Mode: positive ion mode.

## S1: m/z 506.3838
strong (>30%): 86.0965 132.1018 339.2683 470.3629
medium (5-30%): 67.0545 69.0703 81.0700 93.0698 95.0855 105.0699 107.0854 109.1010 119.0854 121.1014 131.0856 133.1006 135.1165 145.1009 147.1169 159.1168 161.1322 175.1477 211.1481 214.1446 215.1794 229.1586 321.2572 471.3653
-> [M+H]+ of C30H51NO5; probably leucinodeoxycholic acid, CC(C)CC(NC(=O)CCC(C)C1CCC2C3CCC4CC(O)CCC4(C)C3CC(O)C12C)C(=O)O or a near isomer. tR 6.0 min.
Candidates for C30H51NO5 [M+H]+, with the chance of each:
  0.71 leucinodeoxycholic acid, CC(C)CC(NC(=O)CCC(C)C1CCC2C3CCC4CC(O)CCC4(C)C3CC(O)C12C)C(=O)O
  0.03 Ile-DCA, CCC(C)C(NC(=O)CCC(C)C1CCC2C3CCC4CC(O)CCC4(C)C3CC(O)C12C)C(=O)O
  0.26 something else
Assigned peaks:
  m/z 67.0545 C5H7+
  m/z 69.0703 C5H9+
  m/z 81.0700 C6H9+
  m/z 86.0965 C5H12N+
  m/z 93.0698 C7H9+
  m/z 95.0855 C7H11+
  m/z 105.0699 C8H9+
  m/z 107.0854 C8H11+
  m/z 109.1010 C8H13+
  m/z 119.0854 C9H11+
  m/z 121.1014 C9H13+
  m/z 131.0856 C10H11+
  m/z 132.1018 C6H14NO2+
  m/z 133.1006 C10H13+
  m/z 135.1165 C10H15+
  m/z 145.1009 C11H13+
  m/z 147.1169 C11H15+
  m/z 159.1168 C12H15+
  m/z 161.1322 C12H17+
  m/z 175.1477 C13H19+
  m/z 211.1481 C16H19+
  m/z 214.1446 C11H20NO3+
  m/z 215.1794 C16H23+
  m/z 229.1586 C16H21O+
  m/z 470.3629 C30H48NO3+

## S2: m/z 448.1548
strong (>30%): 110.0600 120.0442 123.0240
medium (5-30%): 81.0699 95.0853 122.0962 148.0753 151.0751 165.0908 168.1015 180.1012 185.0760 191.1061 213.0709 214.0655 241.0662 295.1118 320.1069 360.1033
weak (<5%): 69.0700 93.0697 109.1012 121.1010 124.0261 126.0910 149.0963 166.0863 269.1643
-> Ion formula probably C26H23FNO5+. tR 6.0 min.
Assigned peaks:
  m/z 81.0699 C6H9+
  m/z 95.0853 C7H11+
  m/z 109.1012 C8H13+
  m/z 110.0600 C6H8NO+
  m/z 120.0442 C7H6NO+
  m/z 121.1010 C9H13+
  m/z 122.0962 C8H12N+
  m/z 123.0240 C7H4FO+
  m/z 148.0753 C9H10NO+
  m/z 151.0751 C9H11O2+
  m/z 165.0908 C10H13O2+
  m/z 166.0863 C9H12NO2+
  m/z 168.1015 C9H14NO2+
  m/z 180.1012 C10H14NO2+
  m/z 185.0760 C13H10F+
  m/z 191.1061 C12H15O2+
  m/z 241.0662 C15H10FO2+

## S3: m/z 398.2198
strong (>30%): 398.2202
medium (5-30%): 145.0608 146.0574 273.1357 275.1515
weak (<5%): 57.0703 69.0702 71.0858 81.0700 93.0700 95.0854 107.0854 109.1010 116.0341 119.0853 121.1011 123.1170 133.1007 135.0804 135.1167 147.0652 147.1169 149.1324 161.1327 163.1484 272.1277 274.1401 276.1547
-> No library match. No confident formula. Low-mass fragments fit 147.1169 C11H15+, 145.0608 C5H9N2O3+, 135.1167 C10H15+, 133.1007 C10H13+, 123.1170 C9H15+, 121.1011 C9H13+, 119.0853 C9H11+, 109.1010 C8H13+, 107.0854 C8H11+, 95.0854 C7H11+, 81.0700 C6H9+, 69.0702 C5H9+. tR 6.0 min.

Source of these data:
Species: Homo sapiens
Mass spectrometer: Q Exactive
Study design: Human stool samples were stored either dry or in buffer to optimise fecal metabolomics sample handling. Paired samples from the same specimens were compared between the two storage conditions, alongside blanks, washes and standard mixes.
Run details: material: stool; method: C18 RP UHPLC positive, Q Exactive; treatment: stored dry (no buffer)
Project: Neurogerm Core buffer-stored samples.
Accession: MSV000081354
